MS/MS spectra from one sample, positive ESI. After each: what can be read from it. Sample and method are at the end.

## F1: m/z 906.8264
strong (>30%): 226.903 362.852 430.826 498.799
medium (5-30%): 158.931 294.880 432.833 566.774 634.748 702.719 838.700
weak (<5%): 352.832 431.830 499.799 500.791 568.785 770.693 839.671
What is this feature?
Likely salt cluster ion: C13H13O26Na14+. A better scan would help confirm this. Estimated probability 0.88. tR 12.9 min.

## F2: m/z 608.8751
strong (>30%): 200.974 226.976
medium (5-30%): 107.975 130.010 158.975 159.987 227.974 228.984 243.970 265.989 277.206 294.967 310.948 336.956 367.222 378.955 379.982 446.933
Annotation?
Reads as inorganic or metal-containing ion. A better scan would help confirm this. Estimated probability 0.67. tR 13.0 min.

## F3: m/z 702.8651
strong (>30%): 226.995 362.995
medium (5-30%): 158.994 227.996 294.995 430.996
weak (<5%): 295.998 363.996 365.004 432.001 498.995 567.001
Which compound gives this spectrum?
Likely salt cluster ion: C7H14O21P2Na9+. A better scan would help confirm this. Estimated probability 0.69. tR 13.1 min.

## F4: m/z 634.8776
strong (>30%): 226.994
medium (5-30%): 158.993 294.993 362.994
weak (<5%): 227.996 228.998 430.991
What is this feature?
Reads as inorganic or metal-containing ion. A better scan would help confirm this. Estimated probability 0.77. tR 13.1 min.

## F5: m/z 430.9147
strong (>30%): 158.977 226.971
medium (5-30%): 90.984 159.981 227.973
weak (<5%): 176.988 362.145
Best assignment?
Reads as inorganic or metal-containing ion. Estimated probability 0.80. tR 13.2 min.

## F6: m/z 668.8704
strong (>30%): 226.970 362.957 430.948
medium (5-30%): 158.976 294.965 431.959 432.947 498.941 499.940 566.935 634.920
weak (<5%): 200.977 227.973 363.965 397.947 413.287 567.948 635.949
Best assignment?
Reads as inorganic or metal-containing ion. Estimated probability 0.80. tR 13.2 min.

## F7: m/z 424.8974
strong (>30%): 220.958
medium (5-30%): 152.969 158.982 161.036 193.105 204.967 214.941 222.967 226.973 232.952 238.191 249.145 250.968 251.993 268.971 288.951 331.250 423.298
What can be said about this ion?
Reads as inorganic or metal-containing ion. A better scan would help confirm this. Estimated probability 0.56. tR 13.3 min.

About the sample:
Study organism: Scleractinia
Instrument: maXis
Preparation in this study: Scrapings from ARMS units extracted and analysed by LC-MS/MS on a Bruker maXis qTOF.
Method: maXis qTOF LC-MS
Setting: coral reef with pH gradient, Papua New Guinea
Material: ARMS unit scrapings
Dataset: Papua New Guinea pH gradient ARMS
Accession: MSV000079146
